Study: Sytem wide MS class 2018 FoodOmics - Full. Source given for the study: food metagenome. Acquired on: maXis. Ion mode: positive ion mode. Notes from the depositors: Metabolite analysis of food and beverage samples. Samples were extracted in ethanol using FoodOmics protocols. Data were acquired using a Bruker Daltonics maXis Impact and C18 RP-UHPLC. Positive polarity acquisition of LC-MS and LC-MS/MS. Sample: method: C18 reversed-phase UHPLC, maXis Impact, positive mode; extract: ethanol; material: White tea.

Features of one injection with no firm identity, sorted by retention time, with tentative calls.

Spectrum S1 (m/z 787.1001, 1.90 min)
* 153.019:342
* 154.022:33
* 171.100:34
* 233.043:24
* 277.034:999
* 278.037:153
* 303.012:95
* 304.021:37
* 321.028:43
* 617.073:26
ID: C34H27O22+; most likely C34H26O22 as [M+H]+. No structure assigned. Likely class: Tannins. Estimated probability 0.96.
Peaks: 321.028: C7H13O14+; 277.034: C13H9O7+; 153.019: C7H5O4+
Ranked candidates for C34H26O22 [M+H]+: Tellimagrandin I, O=C(OC1C(O)OC2COC(=O)c3cc(O)c(O)c(O)c3-c3c(cc(O)c(O)c3O)C(=O)OC2C1OC(=O)c1cc(O)c(O)c(O)c1)c1cc(O)c(O)c(O)c1 11%; O=C(OCC1OC(OC(=O)c2cc(O)c(O)c(O)c2)C(O)C2OC(=O)c3cc(O)c(O)c(O)c3-c3c(cc(O)c(O)c3O)C(=O)OC12)c1cc(O)c(O)c(O)c1 4%; none of these 85%

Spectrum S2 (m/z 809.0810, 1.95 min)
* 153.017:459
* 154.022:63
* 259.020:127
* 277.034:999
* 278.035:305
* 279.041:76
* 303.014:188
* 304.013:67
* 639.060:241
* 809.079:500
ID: Tentative composition C34H26NaO22+. Estimated probability 0.56.
Peaks: 809.079: precursor; 277.034: C13H9O7+; 259.020: C11H8NaO6+; 153.017: C7H5O4+

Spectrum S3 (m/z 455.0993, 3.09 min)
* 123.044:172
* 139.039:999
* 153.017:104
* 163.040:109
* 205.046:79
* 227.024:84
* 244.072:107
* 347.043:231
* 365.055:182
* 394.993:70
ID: Low-mass fragments fit 139.039 C7H7O3+, 123.044 C7H7O2+. No confident formula. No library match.

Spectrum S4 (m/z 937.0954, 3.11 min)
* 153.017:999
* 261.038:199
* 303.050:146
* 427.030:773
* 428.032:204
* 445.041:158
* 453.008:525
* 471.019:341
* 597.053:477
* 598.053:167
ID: C41H29O26+; most likely C41H28O26 as [M+H]+. No structure assigned. Estimated probability 0.81.
Peaks: 597.053: C27H17O16+; 471.019: C21H11O13+; 445.041: C20H13O12+; 427.030: C20H11O11+; 303.050: C15H11O7+; 261.038: C13H9O6+; 153.017: C7H5O4+
Ranked candidates for C41H28O26 [M+H]+: O=C(OC1C(O)OC2COC(=O)c3cc4c(c(O)c3-c3c(cc(O)c(O)c3O)C(=O)OC2C1OC(=O)c1cc(O)c(O)c(O)c1)OC(=O)c1cc(O)c(O)c(O)c1O4)c1cc(O)c(O)c(O)c1 (in silico) 11%; none of these 89%

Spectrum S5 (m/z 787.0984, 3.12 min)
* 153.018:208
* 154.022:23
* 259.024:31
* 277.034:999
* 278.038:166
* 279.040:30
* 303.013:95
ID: C34H27O22+; most likely C34H26O22 as [M+H]+. No structure assigned. Estimated probability 0.96.
Peaks: 277.034: C13H9O7+; 153.018: C7H5O4+
Ranked candidates for C34H26O22 [M+H]+: Tellimagrandin I, O=C(OC1C(O)OC2COC(=O)c3cc(O)c(O)c(O)c3-c3c(cc(O)c(O)c3O)C(=O)OC2C1OC(=O)c1cc(O)c(O)c(O)c1)c1cc(O)c(O)c(O)c1 11%; O=C(OCC1OC(OC(=O)c2cc(O)c(O)c(O)c2)C(O)C2OC(=O)c3cc(O)c(O)c(O)c3-c3c(cc(O)c(O)c3O)C(=O)OC12)c1cc(O)c(O)c(O)c1 4%; none of these 85%

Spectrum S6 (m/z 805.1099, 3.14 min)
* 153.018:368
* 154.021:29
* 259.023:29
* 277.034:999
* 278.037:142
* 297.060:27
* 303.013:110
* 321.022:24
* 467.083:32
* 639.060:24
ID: C34H29O23+; most likely C34H28O23 as [M+H]+. No structure assigned. Estimated probability 0.78.
Peaks: 277.034: C13H9O7+; 153.018: C7H5O4+

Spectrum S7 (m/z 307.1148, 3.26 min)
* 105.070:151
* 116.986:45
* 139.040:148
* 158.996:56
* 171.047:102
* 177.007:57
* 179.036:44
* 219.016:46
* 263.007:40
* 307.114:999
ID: The ion is C14H20NaO6+. Another ion of the same compound would help confirm this.

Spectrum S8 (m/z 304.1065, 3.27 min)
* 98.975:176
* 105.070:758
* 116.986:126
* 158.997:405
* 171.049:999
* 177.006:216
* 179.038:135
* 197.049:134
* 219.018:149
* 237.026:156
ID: Reads as calcium adduct ion (CaC11H22NO6+). Estimated probability 0.52.

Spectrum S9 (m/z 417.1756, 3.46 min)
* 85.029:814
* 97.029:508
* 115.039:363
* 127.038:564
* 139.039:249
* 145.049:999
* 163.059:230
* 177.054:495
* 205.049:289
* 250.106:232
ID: Likely Glucopyranoside, 2-phenylethyl 2-O-beta-D-xylopyranosyl-, OCC1OC(OCCc2ccccc2)C(OC2OCC(O)C(O)C2O)C(O)C1O or a close isomer (C19H28O10, [M+H]+). Likely class: Organooxygen compounds. Estimated probability 0.78.
Peaks: 205.049: C11H9O4+; 177.054: C10H9O3+; 163.059: C6H11O5+; 145.049: C6H9O4+; 139.039: C7H7O3+; 127.038: C6H7O3+; 115.039: C5H7O3+; 97.029: C5H5O2+; 85.029: C4H5O2+
Ranked candidates for C19H28O10 [M+H]+: Phenylethyl primeveroside, OC1COC(OCC2OC(OCCc3ccccc3)C(O)C(O)C2O)C(O)C1O 21%; Glucopyranoside, 2-phenylethyl 2-O-beta-D-xylopyranosyl-, OCC1OC(OCCc2ccccc2)C(OC2OCC(O)C(O)C2O)C(O)C1O 11%; none of these 68%

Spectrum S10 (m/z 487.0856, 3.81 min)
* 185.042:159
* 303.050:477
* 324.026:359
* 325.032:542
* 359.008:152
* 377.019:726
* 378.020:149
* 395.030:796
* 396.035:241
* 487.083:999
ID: The ion is C21H20NaO12+.

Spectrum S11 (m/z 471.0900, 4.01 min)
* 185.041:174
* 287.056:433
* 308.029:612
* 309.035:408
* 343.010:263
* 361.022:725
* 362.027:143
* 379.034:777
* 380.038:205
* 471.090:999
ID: The ion is C21H20NaO11+.

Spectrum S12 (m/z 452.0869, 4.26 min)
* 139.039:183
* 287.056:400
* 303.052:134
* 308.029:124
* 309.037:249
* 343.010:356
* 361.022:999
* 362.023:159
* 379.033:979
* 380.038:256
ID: Neutral losses: C3H9NO2 to 361.022. Low-mass fragments fit 139.039 C7H7O3+. No confident formula. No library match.

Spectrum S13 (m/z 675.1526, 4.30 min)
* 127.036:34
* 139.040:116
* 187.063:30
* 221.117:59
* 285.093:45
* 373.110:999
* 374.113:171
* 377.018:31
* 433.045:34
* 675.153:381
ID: [M+Na]+ of C29H32O17; a weak lead is CC(=O)OC1C(Oc2c(-c3ccc(O)c(O)c3)oc3cc(O)cc(O)c3c2=O)OC(COC2OC(C)C(O)C(O)C2O)C(O)C1O or something close to it. Likely class: Flavonoids. Estimated probability 0.52.
Peaks: 675.153: precursor; 373.110: C14H22NaO10+; 285.093: C11H18NaO7+; 221.117: C13H17O3+
Ranked candidates for C29H32O17 [M+Na]+: CC(=O)OC1C(Oc2c(-c3ccc(O)c(O)c3)oc3cc(O)cc(O)c3c2=O)OC(COC2OC(C)C(O)C(O)C2O)C(O)C1O 19%; CC(=O)OCC1OC(OC2C(C)OC(Oc3c(-c4ccc(O)c(O)c4)oc4cc(O)cc(O)c4c3=O)C(O)C2O)C(O)C(O)C1O 4%; none of these 77%

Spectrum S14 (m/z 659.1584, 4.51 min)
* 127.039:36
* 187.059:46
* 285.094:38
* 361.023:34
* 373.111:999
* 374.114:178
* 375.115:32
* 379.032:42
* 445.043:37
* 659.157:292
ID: [M+Na]+ of C29H32O16; a weak lead is CC(=O)OC1C(O)C(CO)OC(Oc2c(-c3ccc(O)cc3)oc3cc(O)cc(O)c3c2=O)C1OC1OC(C)C(O)C(O)C1O or something close to it. Estimated probability 0.52.
Peaks: 659.157: precursor; 379.032: C7H16NaO16+; 187.059: C8H11O5+

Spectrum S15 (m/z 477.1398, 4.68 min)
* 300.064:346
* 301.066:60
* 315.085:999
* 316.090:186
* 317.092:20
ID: Neutral losses: C6H10O5 to 315.085. No confident formula. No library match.
